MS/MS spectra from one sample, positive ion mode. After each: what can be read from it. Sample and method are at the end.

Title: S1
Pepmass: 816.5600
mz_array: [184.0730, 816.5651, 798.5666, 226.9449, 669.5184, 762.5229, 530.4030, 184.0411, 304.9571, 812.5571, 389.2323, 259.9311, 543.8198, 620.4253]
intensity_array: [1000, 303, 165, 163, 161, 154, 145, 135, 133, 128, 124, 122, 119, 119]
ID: Best ion formula, uncertain: C47H79NO8P+. RT 7.8 min.
Annotated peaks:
184.0411: C11H6NO2+
184.0730: C5H15NO4P+
762.5229: C47H73NO5P+ (loss of 3 H2O)

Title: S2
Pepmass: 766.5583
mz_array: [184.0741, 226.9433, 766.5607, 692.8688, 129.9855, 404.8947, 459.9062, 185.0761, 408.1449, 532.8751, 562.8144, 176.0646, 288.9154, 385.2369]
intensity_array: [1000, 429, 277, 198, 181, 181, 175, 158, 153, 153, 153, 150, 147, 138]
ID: Best ion formula, uncertain: C40H81NO10P+. A better scan would help confirm this. Much of the strong signal is not assigned to this ion. RT 8.6 min.

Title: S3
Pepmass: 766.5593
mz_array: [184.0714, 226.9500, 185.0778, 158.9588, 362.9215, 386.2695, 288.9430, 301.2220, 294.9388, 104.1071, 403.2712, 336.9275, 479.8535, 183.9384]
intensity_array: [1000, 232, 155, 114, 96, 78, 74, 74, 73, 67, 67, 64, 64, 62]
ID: A weak lead: PC 32:0;O2, C40H80NO10P, [M+H]+. A better scan would help confirm this. (p = 0.66). RT 8.6 min.
Annotated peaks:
104.1071: C5H14NO+
184.0714: C5H15NO4P+

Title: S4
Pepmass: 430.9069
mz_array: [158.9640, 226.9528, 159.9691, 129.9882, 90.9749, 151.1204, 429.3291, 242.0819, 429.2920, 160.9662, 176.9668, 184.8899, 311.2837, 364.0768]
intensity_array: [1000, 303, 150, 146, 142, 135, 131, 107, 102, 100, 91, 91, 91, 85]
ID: Likely inorganic or metal-containing ion. A better scan would help confirm this. (p = 0.54). RT 8.8 min.

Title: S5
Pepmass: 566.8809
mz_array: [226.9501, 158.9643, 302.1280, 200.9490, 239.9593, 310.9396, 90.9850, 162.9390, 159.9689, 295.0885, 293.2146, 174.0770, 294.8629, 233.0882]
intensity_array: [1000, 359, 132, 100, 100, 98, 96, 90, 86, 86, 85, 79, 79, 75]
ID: Likely inorganic or metal-containing ion. A better scan would help confirm this. (p = 0.67). RT 9.2 min.

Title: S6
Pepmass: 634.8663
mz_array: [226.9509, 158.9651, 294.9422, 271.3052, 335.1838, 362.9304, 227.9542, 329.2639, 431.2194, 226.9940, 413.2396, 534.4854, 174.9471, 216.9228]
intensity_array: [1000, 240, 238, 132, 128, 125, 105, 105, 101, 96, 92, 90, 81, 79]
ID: Likely inorganic or metal-containing ion. A better scan would help confirm this. (p = 0.76). RT 9.4 min.

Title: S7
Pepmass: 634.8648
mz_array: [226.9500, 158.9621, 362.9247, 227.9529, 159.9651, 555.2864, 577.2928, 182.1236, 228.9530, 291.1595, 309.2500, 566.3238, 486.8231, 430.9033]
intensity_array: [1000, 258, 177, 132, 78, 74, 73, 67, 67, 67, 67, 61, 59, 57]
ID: Likely inorganic or metal-containing ion. A better scan would help confirm this. (p = 0.78). RT 9.4 min.

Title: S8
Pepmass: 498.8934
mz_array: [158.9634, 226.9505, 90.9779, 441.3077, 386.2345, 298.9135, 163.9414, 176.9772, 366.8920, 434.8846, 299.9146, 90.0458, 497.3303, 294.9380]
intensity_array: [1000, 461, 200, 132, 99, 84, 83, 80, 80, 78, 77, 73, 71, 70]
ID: Likely inorganic or metal-containing ion. (p = 0.80). RT 9.7 min.

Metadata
Source: Acropora yongei
Acquired on: maXis
Method: C18 UPLC, positive ESI, maXis Q-TOF
Material: coral tissue extract
Extract: 70% methanol
Study: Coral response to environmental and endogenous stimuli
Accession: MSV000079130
